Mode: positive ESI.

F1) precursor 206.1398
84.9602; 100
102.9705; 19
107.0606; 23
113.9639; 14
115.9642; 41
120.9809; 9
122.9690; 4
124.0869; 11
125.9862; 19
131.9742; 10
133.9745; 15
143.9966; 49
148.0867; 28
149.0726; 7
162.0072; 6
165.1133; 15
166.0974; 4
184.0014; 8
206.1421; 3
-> Composition C10H16N5+; not identified further. A better scan would help confirm this. Some main peaks are unassigned, so the spectrum may be mixed. Elutes at 7.9 min.

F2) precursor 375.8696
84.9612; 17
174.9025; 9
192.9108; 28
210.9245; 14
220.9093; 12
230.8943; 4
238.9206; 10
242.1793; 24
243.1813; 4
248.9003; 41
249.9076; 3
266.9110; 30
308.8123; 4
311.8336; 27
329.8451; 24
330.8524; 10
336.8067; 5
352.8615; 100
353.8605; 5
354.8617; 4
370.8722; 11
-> Likely inorganic or metal-containing ion. Elutes at 7.9 min.

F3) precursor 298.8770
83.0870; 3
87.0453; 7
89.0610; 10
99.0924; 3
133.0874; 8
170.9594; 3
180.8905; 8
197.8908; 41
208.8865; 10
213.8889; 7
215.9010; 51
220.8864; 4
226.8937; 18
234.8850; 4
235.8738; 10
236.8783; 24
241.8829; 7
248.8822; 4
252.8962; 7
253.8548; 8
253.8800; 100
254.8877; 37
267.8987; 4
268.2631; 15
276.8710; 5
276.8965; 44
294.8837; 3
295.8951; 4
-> Likely inorganic or metal-containing ion. Elutes at 8.0 min.

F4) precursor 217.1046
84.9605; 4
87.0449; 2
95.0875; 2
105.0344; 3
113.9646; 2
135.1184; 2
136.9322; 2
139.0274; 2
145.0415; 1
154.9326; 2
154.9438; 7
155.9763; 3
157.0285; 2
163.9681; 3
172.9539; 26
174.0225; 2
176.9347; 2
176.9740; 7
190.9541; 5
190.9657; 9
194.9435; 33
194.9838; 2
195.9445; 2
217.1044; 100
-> Likely inorganic or metal-containing ion. Elutes at 8.0 min.

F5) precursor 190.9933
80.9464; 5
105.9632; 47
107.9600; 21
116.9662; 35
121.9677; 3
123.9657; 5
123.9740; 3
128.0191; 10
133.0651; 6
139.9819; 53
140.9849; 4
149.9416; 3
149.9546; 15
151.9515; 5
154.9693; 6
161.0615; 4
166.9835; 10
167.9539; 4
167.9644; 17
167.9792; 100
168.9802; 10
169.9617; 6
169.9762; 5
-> Likely inorganic or metal-containing ion. Elutes at 8.0 min.

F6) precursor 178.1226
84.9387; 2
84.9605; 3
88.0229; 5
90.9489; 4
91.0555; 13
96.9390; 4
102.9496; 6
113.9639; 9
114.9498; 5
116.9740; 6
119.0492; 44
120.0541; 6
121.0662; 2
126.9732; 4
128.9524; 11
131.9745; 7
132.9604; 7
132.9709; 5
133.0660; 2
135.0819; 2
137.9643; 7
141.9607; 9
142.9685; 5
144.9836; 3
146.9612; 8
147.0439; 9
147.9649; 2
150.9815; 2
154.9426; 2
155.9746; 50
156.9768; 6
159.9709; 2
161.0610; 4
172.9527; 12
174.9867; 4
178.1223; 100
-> Ion formula probably C11H16NO+. Elutes at 8.0 min.

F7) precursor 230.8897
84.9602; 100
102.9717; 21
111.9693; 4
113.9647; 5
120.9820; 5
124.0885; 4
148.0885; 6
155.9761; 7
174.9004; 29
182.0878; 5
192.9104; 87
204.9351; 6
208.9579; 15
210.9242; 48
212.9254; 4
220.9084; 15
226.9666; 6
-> Likely inorganic or metal-containing ion. Elutes at 8.0 min.

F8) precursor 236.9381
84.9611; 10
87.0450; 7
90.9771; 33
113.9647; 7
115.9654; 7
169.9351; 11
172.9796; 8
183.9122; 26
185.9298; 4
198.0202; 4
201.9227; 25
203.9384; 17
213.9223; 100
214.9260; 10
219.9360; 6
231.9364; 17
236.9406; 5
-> Likely inorganic or metal-containing ion. Elutes at 8.0 min.

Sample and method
Listed for the study as a whole: Homo sapiens, environmental samples
Instrument: Orbitrap (Q-Exactive)
Preparation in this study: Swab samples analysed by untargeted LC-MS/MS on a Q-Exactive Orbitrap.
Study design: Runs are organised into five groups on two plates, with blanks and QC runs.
Material: swab
Repository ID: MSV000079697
